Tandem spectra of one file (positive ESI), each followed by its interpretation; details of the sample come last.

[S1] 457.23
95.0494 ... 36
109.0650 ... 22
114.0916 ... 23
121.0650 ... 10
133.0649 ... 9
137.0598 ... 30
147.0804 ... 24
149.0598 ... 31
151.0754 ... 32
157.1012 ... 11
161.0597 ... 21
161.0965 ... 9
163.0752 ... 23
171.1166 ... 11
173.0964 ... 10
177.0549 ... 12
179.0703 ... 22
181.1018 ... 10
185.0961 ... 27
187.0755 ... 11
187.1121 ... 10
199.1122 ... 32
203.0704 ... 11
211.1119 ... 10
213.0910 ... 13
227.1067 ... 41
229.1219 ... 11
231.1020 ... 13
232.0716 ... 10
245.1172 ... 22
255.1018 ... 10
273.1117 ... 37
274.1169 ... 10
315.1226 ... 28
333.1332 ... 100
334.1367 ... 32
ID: Small ions: 171.1166 C13H15+, 157.1012 C12H13+, 121.0650 C8H9O+, 114.0916 C6H12NO+, 109.0650 C7H9O+, 95.0494 C6H7O+. Formula: undetermined. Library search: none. Elutes at 2.6 min.

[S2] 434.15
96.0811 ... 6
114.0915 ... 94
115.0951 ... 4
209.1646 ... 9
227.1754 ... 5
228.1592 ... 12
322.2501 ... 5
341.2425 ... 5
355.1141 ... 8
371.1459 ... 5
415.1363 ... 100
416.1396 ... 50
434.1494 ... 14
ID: Ion formula probably C20H26NaO9+. What was isolated is the M+1 isotope of that ion. Elutes at 2.6 min.

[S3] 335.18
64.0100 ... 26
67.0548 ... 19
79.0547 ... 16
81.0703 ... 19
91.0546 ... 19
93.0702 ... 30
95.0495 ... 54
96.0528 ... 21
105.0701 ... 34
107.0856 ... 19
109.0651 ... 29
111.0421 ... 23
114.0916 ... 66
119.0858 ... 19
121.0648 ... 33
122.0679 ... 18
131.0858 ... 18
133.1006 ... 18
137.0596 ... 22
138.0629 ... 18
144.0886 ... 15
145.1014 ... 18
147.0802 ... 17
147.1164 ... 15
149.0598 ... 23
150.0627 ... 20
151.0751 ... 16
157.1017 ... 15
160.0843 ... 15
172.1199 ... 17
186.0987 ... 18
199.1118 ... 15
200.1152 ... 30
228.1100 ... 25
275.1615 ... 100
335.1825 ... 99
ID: Small ions: 157.1017 C12H13+, 147.1164 C11H15+, 131.0858 C10H11+, 121.0648 C8H9O+, 119.0858 C9H11+, 114.0916 C6H12NO+, 109.0651 C7H9O+, 107.0856 C8H11+, 105.0701 C8H9+, 95.0495 C6H7O+, 93.0702 C7H9+, 91.0546 C7H7+, 81.0703 C6H9+, 79.0547 C6H7+, 67.0548 C5H7+. Possible markers: 91.0546 (benzyl or tropylium). Formula: undetermined. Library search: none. Elutes at 2.6 min.

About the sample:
Species: Euphorbiaceae
MS platform: Q-Exactive Plus
Preparation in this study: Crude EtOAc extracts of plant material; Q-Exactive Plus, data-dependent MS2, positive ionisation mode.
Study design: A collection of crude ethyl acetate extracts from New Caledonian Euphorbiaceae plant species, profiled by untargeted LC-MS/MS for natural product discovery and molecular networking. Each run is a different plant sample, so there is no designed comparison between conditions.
Setting: New Caledonia
Method: Q-Exactive Plus, ddMS2, positive mode
Extract: ethyl acetate
Material: plant crude extract
Title: New Caledonian Euphorbiaceae part1
